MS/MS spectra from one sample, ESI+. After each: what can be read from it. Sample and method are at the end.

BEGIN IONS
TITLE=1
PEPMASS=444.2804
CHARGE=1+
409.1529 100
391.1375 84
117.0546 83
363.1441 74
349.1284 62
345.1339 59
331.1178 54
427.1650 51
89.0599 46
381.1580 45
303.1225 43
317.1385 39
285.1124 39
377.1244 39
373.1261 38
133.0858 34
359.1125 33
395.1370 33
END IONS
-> Composition C19H42NO10+; not identified further. Some main peaks are unassigned, so the spectrum may be mixed. Retention time: 4.4 min.

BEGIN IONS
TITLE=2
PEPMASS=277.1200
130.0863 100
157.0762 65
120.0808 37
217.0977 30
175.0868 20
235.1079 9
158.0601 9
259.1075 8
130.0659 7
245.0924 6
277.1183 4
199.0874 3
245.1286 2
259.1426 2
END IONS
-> Likely formula C14H16N2O4 ([M+H]+, ion C14H17N2O4+). Estimated probability 0.87. Retention time: 4.4 min.
Annotated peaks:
120.0808: C8H10N+
130.0659: C9H8N+
130.0863: C6H12NO2+
157.0762: C10H9N2+
158.0601: C10H8NO+
175.0868: C10H11N2O+
217.0977: C12H13N2O2+ (loss of C2H4O2)
235.1079: C12H15N2O3+ (loss of C2H2O)
245.0924: C13H13N2O3+ (loss of CH4O)
259.1075: C14H15N2O3+ (loss of H2O)
277.1183: C14H17N2O4+ (precursor)
Candidates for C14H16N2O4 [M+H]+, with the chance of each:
COC(=O)C1CC2(O)c3ccccc3NC2N1C(C)=O 14%
COC(=O)C(Cc1c(O)[nH]c2ccccc12)NC(C)=O 5%
methyl 2-acetamido-3-(1-hydroxyindol-3-yl)propanoate, COC(=O)C(Cc1cn(O)c2ccccc12)NC(C)=O 4%
none of these 77%

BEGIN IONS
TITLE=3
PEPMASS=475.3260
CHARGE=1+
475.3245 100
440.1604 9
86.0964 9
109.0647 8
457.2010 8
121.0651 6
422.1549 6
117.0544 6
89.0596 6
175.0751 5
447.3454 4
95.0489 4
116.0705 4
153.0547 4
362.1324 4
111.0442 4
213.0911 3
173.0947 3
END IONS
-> Composition C24H44N4NaO4+; not identified further. Class: Lactams. Another ion of the same compound would help confirm this. Estimated probability 0.97. Retention time: 4.4 min.
Annotated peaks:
86.0964: C5H12N+
95.0489: C6H7O+
109.0647: C7H9O+
111.0442: C6H7O2+
116.0705: C5H10NO2+
117.0544: C5H9O3+
121.0651: C8H9O+
153.0547: C8H9O3+
175.0751: C11H11O2+
213.0911: C14H13O2+
475.3245: C24H44N4NaO4+ (precursor)

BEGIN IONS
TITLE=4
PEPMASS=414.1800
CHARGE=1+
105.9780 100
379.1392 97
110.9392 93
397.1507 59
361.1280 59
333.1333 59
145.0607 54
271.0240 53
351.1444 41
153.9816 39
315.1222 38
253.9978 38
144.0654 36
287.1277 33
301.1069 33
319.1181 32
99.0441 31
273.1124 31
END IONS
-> Small ions: 145.0607 C5H9N2O3+, 144.0654 C6H10NO3+, 99.0441 C5H7O2+. Retention time: 4.4 min.

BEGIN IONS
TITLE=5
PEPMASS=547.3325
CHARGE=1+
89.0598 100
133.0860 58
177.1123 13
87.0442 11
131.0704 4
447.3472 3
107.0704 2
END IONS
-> [M+H]+ of C24H50O13, probably dodecaethylene glycol, OCCOCCOCCOCCOCCOCCOCCOCCOCCOCCOCCOCCO. Estimated probability 0.84. Retention time: 4.4 min.
Annotated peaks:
87.0442: C4H7O2+
89.0598: C4H9O2+ (*CCOCCO)
133.0860: C6H13O3+ (*CCOCCOCCO)
177.1123: C8H17O4+ (*CCOCCOCCOCCO)
Candidates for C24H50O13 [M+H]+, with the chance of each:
dodecaethylene glycol, OCCOCCOCCOCCOCCOCCOCCOCCOCCOCCOCCOCCO 84%
none of these 16%

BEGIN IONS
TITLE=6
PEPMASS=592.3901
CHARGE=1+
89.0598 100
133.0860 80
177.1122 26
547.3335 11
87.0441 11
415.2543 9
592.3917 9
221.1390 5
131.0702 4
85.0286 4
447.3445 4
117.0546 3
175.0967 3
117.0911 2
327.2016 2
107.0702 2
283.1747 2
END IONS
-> Likely formula C26H54O13 ([M+NH4]+, ion C26H58NO13+). Class: Organooxygen compounds. Estimated probability 0.77. Retention time: 4.4 min.
Annotated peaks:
87.0441: C4H7O2+
89.0598: C4H9O2+
131.0702: C6H11O3+
133.0860: C6H13O3+
177.1122: C8H17O4+
221.1390: C10H21O5+
415.2543: C18H39O10+
547.3335: C24H51O13+ (loss of C2H7N)
592.3917: C26H58NO13+ (precursor)
Candidates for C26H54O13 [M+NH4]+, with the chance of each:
CCOCCOCCOCCOCCOCCOCCOCCOCCOCCOCCOCCOCCO 43%
OCCOCCOCCOCCOCCOCCCCOCCOCCOCCOCCOCCOCCO 5%
none of these 52%

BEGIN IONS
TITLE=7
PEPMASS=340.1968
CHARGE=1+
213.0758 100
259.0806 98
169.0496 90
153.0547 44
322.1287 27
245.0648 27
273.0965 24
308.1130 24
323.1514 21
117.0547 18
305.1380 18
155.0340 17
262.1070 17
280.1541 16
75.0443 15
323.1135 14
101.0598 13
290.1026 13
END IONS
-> Best ion formula, uncertain: C14H30NO8+. This scan alone may not settle the call. Some main peaks are unassigned, so the spectrum may be mixed. Retention time: 4.4 min.

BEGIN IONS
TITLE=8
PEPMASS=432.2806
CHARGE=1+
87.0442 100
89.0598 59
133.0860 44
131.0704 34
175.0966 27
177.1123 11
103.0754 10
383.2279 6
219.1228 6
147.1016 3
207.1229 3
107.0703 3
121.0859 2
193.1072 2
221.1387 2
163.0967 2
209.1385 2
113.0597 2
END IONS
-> [M+NH4]+ of C18H38O10, probably Nonaethylene glycol, OCCOCCOCCOCCOCCOCCOCCOCCOCCO. Class: Organooxygen compounds. Estimated probability 0.76. Retention time: 4.5 min.
Annotated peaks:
87.0442: C4H7O2+
89.0598: C4H9O2+ (*CCOCCO)
103.0754: C5H11O2+
131.0704: C6H11O3+
133.0860: C6H13O3+ (*CCOCCOCCO)
175.0966: C8H15O4+
177.1123: C8H17O4+ (*CCOCCOCCOCCO)
219.1228: C10H19O5+
383.2279: C17H35O9+ (loss of CH7NO)
Candidates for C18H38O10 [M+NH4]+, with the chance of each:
Nonaethylene glycol, OCCOCCOCCOCCOCCOCCOCCOCCOCCO 76%
none of these 24%

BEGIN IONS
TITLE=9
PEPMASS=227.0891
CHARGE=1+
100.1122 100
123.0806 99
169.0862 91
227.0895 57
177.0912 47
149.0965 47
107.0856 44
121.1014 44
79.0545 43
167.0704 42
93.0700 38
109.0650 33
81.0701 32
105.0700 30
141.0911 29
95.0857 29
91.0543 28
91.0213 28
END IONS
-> Likely formula C9H16O5 ([M+Na]+, ion C9H16NaO5+). Another ion of the same compound would help confirm this. Estimated probability 0.89. Retention time: 4.5 min.
Annotated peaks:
79.0545: C6H7+
81.0701: C6H9+
91.0543: C7H7+
93.0700: C7H9+
95.0857: C7H11+
105.0700: C8H9+
107.0856: C8H11+
109.0650: C7H9O+
123.0806: C8H11O+
141.0911: C8H13O2+ (loss of CH3NaO3)
167.0704: C9H11O3+ (loss of H5NaO2)
169.0862: C9H13O3+ (loss of H3NaO2)
227.0895: C9H16NaO5+ (precursor)

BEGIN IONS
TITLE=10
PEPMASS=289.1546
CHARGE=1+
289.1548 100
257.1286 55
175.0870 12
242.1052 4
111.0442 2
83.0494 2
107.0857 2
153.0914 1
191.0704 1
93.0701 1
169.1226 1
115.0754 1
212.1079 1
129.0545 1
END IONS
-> Likely formula C16H20N2O3 ([M+H]+, ion C16H21N2O3+). This scan alone may not settle the call. Estimated probability 0.84. Retention time: 4.5 min.
Annotated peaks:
175.0870: C10H11N2O+
257.1286: C15H17N2O2+ (loss of CH4O)
289.1548: C16H21N2O3+ (precursor)

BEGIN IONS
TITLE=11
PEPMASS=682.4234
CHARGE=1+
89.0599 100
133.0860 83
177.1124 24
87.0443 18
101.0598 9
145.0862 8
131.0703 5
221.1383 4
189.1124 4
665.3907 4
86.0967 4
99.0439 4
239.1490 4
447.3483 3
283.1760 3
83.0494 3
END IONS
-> Likely formula C29H60O16 ([M+NH4]+, ion C29H64NO16+). Estimated probability 0.79. Retention time: 4.5 min.
Annotated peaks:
87.0443: C4H7O2+
89.0599: C4H9O2+
101.0598: C5H9O2+
131.0703: C6H11O3+
133.0860: C6H13O3+
145.0862: C7H13O3+
177.1124: C8H17O4+
189.1124: C9H17O4+
221.1383: C10H21O5+
Candidates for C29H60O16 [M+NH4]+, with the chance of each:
OCCOCCOCCOCCOCCOCCOCCOCC(O)COCCOCCOCCOCCOCCOCCO (in silico) 9%
COC(O)COCCOCCOCCOCCOCCOCCOCCOCCOCCOCCOCCOCCOCCO 5%
OCCOCCOCCOCCOCCOCCOCC(O)CC(O)COCCOCCOCCOCCOCCOCCO (in silico) 3%
none of these 83%

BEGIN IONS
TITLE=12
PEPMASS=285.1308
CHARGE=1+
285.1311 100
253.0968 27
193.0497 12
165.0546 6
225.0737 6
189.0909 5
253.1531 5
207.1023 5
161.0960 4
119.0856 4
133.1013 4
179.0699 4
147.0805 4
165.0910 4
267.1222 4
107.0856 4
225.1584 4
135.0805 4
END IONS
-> Likely formula C12H22O6 ([M+Na]+, ion C12H22NaO6+). Another ion of the same compound would help confirm this. Estimated probability 0.79. Retention time: 4.5 min.
Annotated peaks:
107.0856: C8H11+
119.0856: C9H11+
133.1013: C10H13+
135.0805: C9H11O+
147.0805: C10H11O+
161.0960: C11H13O+
165.0546: C9H9O3+
165.0910: C10H13O2+
179.0699: C10H11O3+
189.0909: C12H13O2+ (loss of H9NaO4)
207.1023: C12H15O3+ (loss of H7NaO3)
225.0737: C9H14NaO5+ (loss of C3H8O)
285.1311: C12H22NaO6+ (precursor)

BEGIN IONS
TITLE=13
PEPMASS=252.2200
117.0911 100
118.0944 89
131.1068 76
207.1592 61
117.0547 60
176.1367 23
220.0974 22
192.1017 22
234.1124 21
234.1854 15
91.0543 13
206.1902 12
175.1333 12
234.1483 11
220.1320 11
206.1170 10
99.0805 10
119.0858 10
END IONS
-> Unknown. Retention time: 4.5 min.

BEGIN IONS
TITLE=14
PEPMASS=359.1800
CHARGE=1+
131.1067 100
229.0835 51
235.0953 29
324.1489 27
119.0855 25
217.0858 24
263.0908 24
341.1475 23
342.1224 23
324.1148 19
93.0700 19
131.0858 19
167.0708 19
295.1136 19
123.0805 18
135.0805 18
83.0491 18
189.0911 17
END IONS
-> Small ions: 167.0708 C9H11O3+, 135.0805 C9H11O+, 131.1067 C7H15O2+, 131.0858 C10H11+, 123.0805 C8H11O+, 119.0855 C9H11+, 93.0700 C7H9+, 83.0491 C5H7O+. Retention time: 4.5 min.

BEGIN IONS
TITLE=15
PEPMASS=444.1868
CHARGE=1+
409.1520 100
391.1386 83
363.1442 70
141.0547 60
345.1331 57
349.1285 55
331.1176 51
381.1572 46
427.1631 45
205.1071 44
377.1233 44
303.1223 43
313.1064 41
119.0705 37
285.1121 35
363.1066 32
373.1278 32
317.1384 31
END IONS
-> Composition C20H30NO10+; not identified further. Estimated probability 0.97. Retention time: 4.5 min.
Annotated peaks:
119.0705: C5H11O3+
141.0547: C7H9O3+
205.1071: C9H17O5+
285.1121: C17H17O4+
303.1223: C17H19O5+
313.1064: C18H17O5+
317.1384: C18H21O5+
331.1176: C18H19O6+
345.1331: C19H21O6+ (loss of CH9NO4)
349.1285: C18H21O7+ (loss of C2H9NO3)
363.1066: C18H19O8+ (loss of C2H11NO2)
363.1442: C19H23O7+ (loss of CH7NO3)
373.1278: C20H21O7+ (loss of H9NO3)
377.1233: C19H21O8+ (loss of CH9NO2)
391.1386: C20H23O8+ (loss of 2 H2O + NH3)

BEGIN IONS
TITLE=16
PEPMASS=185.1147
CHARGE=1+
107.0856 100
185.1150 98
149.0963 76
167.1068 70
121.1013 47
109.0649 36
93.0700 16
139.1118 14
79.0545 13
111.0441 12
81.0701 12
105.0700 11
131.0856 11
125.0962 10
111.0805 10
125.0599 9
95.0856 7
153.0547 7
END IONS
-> Composition C8H18NaO3+; not identified further. Another ion of the same compound would help confirm this. Retention time: 4.6 min.

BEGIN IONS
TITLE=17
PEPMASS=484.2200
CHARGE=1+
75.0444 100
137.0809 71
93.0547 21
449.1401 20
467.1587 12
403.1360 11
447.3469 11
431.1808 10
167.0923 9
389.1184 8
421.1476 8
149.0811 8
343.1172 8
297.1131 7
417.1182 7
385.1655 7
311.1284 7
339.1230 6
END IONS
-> Small ions: 149.0811 C6H13O4+, 137.0809 C5H13O4+, 93.0547 C3H9O3+, 75.0444 C3H7O2+. Retention time: 4.6 min.

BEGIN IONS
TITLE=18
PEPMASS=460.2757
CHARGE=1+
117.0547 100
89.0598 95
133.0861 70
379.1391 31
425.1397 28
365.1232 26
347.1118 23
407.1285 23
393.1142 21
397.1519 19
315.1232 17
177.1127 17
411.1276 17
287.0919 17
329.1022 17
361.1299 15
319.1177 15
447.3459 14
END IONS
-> Likely formula C19H38O11 ([M+NH4]+, ion C19H42NO11+). Some main peaks are unassigned, so the spectrum may be mixed. Retention time: 4.6 min.

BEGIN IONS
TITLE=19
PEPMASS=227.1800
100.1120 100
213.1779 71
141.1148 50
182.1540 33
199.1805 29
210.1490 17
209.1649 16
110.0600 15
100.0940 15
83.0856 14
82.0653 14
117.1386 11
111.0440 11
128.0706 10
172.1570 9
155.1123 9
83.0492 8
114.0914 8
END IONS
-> Small ions: 83.0856 C6H11+. Retention time: 4.6 min.

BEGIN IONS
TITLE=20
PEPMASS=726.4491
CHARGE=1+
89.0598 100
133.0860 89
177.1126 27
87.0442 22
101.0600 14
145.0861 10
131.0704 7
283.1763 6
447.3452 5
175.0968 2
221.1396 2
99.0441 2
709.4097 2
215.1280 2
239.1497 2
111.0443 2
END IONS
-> Likely formula C31H64O17 ([M+NH4]+, ion C31H68NO17+). Class: Glycerolipids. Estimated probability 0.80. Retention time: 4.6 min.
Annotated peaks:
87.0442: C4H7O2+
89.0598: C4H9O2+
101.0600: C5H9O2+
131.0704: C6H11O3+
133.0860: C6H13O3+
145.0861: C7H13O3+
177.1126: C8H17O4+
283.1763: C12H27O7+
Candidates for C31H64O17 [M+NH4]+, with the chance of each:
OCCOCCOCCOCCOCCOCCOCCOCC(O)COCCOCCOCCOCCOCCOCCOCCO (in silico) 7%
OCCOCCOCCOCCOCCOCCOCCOCCOCC(O)COCCOCCOCCOCCOCCOCCO (in silico) 3%
none of these 90%

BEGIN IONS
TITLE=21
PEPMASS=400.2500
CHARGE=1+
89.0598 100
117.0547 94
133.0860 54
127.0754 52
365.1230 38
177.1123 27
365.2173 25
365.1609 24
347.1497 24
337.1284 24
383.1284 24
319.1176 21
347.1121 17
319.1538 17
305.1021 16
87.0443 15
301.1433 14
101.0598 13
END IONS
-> Small ions: 133.0860 C6H13O3+, 127.0754 C7H11O2+, 117.0547 C5H9O3+, 101.0598 C5H9O2+, 89.0598 C4H9O2+, 87.0443 C4H7O2+. Retention time: 4.6 min.

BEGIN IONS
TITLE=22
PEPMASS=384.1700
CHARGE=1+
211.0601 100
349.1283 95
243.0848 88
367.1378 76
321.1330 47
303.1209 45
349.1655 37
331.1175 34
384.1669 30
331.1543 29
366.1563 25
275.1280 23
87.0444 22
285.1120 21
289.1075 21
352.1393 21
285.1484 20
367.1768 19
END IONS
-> Small ions: 87.0444 C4H7O2+. Retention time: 4.6 min.

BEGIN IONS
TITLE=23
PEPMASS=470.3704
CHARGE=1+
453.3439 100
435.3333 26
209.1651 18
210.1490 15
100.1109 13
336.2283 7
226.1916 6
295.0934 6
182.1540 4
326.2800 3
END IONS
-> [M+NH4]+ of C24H44N4O4; best candidate, uncertain: O=C1CCCCC(=O)NCCCCCCNC(=O)CCCCC(=O)NCCCCCCN1. Estimated probability 0.68. Retention time: 4.7 min.
Annotated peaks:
209.1651: C12H21N2O+
210.1490: C12H20NO2+
226.1916: C12H24N3O+
435.3333: C24H43N4O3+ (loss of H2O + NH3)
453.3439: C24H45N4O4+ (loss of NH3)
Candidates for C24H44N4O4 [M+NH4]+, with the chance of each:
O=C1CCCCC(=O)NCCCCCCNC(=O)CCCCC(=O)NCCCCCCN1 68%
none of these 32%

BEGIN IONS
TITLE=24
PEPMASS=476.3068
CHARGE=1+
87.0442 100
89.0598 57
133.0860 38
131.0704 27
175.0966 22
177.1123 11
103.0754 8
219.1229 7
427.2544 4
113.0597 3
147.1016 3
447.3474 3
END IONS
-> [M+NH4]+ of C20H42O11, probably decaethylene glycol, OCCOCCOCCOCCOCCOCCOCCOCCOCCOCCO. Class: Organooxygen compounds. Estimated probability 0.71. Retention time: 4.7 min.
Annotated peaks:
87.0442: C4H7O2+
89.0598: C4H9O2+ (*CCOCCO)
103.0754: C5H11O2+
131.0704: C6H11O3+
133.0860: C6H13O3+ (*CCOCCOCCO)
175.0966: C8H15O4+
177.1123: C8H17O4+ (*CCOCCOCCOCCO)
219.1229: C10H19O5+
427.2544: C19H39O10+ (loss of CH7NO)
Candidates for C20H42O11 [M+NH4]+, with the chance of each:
decaethylene glycol, OCCOCCOCCOCCOCCOCCOCCOCCOCCOCCO 71%
COC(COCCOCCOCCOCCOCCOCCOCCOCCO)OC 3%
none of these 26%

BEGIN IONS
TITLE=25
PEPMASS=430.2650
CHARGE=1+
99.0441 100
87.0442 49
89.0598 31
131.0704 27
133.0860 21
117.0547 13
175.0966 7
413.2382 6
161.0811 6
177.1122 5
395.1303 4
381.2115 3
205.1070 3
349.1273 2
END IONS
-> Tentatively COC(=O)CCOCCOCCOCCOCCOCCOCCOCCO or a related isomer (C18H36O10, [M+NH4]+). Estimated probability 0.51. Retention time: 4.7 min.
Annotated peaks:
87.0442: C4H7O2+
89.0598: C4H9O2+
99.0441: C5H7O2+
117.0547: C5H9O3+
131.0704: C6H11O3+
133.0860: C6H13O3+
161.0811: C7H13O4+
175.0966: C8H15O4+
177.1122: C8H17O4+
413.2382: C18H37O10+ (loss of NH3)
Candidates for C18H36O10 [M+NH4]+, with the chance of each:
COC(=O)CCOCCOCCOCCOCCOCCOCCOCCO 27%
none of these 73%

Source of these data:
Source given for the study: environmental samples
Mass spectrometer: Q Exactive
Study design: Untargeted LC-MS/MS of solid-phase extracted dissolved organic matter from coral reef waters around Moorea. Samples include reef and mesocosm incubation waters with corals and algae, plus process blanks.
This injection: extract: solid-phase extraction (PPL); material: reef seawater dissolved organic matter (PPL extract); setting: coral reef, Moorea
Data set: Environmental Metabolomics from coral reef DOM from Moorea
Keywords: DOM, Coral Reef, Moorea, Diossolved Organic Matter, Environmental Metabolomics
